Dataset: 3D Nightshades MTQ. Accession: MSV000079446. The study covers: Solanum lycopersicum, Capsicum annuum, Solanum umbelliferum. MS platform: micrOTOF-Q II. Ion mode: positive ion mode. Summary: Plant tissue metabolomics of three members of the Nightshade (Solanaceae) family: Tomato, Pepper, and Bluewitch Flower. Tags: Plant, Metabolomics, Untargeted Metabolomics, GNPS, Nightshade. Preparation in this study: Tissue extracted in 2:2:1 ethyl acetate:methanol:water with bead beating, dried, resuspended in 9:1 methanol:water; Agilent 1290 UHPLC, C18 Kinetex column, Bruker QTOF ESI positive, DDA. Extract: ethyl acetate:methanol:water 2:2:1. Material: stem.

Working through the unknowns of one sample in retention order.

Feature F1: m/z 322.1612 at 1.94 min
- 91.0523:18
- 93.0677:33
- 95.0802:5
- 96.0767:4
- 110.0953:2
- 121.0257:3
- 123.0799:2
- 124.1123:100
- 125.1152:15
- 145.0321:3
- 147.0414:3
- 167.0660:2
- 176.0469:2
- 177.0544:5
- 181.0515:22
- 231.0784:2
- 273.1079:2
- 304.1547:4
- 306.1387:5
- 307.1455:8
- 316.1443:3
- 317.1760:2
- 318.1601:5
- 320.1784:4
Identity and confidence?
[M+H]+ of C17H23NO5; best candidate, uncertain: COc1cc(C(=O)OC2CC3CCC(C2)N3C)cc(OC)c1O. Class: Benzene and substituted derivatives.
Assigned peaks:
- 304.1547: C17H22NO4+ (H2O lost)
- 181.0515: C9H9O4+ (C8H15NO lost)
- 177.0544: C10H9O3+ (C7H15NO2 lost)
- 124.1123: C8H14N+ (C9H10O5 lost)
Ranked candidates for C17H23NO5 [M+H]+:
- COc1cc(C(=O)OC2CC3CCC(C2)N3C)cc(OC)c1O (0.53)
- other (0.47)

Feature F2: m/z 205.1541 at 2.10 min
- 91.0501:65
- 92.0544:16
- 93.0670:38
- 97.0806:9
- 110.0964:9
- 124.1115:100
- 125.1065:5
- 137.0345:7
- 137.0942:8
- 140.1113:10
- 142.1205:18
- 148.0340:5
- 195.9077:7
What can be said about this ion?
Tentative composition C9H21N2O3+.
Assigned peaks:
- 125.1065: C7H13N2+ (C2H8O3 lost)
- 124.1115: C8H14N+ (CH7NO3 lost)
- 110.0964: C7H12N+ (C2H9NO3 lost)
- 93.0670: C2H9N2O2+ (C7H12O lost)
- 91.0501: C2H7N2O2+ (C7H14O lost)

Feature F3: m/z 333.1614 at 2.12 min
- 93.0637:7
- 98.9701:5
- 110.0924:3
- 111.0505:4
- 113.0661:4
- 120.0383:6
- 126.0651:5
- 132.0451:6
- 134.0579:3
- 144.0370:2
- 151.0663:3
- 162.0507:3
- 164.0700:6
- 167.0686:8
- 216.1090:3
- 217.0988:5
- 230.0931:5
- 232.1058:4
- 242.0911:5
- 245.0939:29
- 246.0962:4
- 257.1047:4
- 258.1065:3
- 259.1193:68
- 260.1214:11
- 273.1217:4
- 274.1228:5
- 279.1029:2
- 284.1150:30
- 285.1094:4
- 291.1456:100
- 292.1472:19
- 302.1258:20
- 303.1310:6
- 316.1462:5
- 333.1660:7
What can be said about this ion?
Reads as metal adduct ion.

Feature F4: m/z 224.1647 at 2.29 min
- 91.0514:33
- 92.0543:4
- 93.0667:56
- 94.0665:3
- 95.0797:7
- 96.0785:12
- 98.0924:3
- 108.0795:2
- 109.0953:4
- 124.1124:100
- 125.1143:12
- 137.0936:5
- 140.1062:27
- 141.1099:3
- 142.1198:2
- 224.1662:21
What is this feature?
[M+H]+ of C13H21NO2; a weak lead is Tropigline, CC=C(C)C(=O)OC1CC2CCC(C1)N2C or something close to it. Class: Tropane alkaloids. A better scan would help confirm this.
Assigned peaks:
- 224.1662: precursor
- 140.1062: C8H14NO+ (C5H8O lost)
- 124.1124: C8H14N+ (C5H8O2 lost)
Ranked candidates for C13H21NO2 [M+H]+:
- Tropigline, CC=C(C)C(=O)OC1CC2CCC(C1)N2C (0.47)
- CC=C(C)C(=O)OC12CCCC(CC1)N2C (0.04)
- other (0.49)

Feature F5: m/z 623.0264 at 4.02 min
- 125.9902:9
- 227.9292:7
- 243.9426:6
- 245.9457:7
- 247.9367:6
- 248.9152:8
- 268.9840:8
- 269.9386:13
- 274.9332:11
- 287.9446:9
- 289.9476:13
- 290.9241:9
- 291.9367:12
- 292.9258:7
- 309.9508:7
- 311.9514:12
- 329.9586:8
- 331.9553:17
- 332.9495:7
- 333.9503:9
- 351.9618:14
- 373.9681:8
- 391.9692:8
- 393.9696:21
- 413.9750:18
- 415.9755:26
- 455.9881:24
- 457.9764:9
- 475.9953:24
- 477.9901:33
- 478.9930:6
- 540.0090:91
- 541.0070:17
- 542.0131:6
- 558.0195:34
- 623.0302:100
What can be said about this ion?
Reads as inorganic or metal-containing ion. A better scan would help confirm this.

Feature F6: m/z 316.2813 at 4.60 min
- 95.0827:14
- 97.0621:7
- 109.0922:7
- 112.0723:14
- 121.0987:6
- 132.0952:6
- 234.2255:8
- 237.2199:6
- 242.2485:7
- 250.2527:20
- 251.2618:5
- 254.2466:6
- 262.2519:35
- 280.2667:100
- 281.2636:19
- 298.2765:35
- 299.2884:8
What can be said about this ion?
Tentative composition C18H38NO3+.
Assigned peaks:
- 298.2765: C18H36NO2+ (H2O lost)
- 280.2667: C18H34NO+ (2 H2O lost)
- 262.2519: C18H32N+ (3 H2O lost)
- 254.2466: C16H32NO+ (C2H6O2 lost)
- 250.2527: C17H32N+ (CH6O3 lost)
- 242.2485: C15H32NO+ (C3H6O2 lost)
- 237.2199: C16H29O+ (C2H9NO2 lost)

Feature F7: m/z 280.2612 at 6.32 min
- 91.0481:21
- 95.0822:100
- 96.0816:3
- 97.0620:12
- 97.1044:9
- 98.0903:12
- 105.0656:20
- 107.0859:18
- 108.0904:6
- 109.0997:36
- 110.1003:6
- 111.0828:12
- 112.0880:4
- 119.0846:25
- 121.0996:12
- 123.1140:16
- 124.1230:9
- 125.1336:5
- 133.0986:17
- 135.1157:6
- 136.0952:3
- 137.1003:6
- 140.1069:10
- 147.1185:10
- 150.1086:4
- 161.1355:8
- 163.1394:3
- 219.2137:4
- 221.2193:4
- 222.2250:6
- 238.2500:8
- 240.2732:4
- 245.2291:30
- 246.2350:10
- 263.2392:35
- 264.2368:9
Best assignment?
Tentative composition C18H34NO+. Much of the strong signal is not assigned to this ion.

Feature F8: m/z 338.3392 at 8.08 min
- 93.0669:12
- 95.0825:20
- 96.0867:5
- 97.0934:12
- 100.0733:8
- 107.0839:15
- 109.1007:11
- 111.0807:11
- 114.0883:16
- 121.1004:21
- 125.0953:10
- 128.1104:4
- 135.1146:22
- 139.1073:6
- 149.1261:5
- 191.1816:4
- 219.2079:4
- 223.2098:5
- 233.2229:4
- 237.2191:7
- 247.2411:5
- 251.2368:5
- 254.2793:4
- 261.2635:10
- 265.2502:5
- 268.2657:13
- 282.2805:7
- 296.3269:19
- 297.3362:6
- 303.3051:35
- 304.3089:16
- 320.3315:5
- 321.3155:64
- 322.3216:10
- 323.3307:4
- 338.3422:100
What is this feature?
A weak lead: FA 22:1 amide, C22H43NO, [M+H]+.
Assigned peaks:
- 338.3422: precursor
- 321.3155: C22H41O+ (NH3 lost)
- 320.3315: C22H42N+ (H2O lost)
- 303.3051: C22H39+ (H2O + NH3 lost)
- 282.2805: C18H36NO+ (C4H8 lost)
- 268.2657: C17H34NO+ (C5H10 lost)
- 265.2502: C18H33O+ (C4H11N lost)
- 251.2368: C17H31O+ (C5H13N lost)
- 237.2191: C16H29O+ (C6H15N lost)
- 125.0953: C8H13O+
- 121.1004: C9H13+
- 111.0807: C7H11O+
- 109.1007: C8H13+
- 107.0839: C8H11+
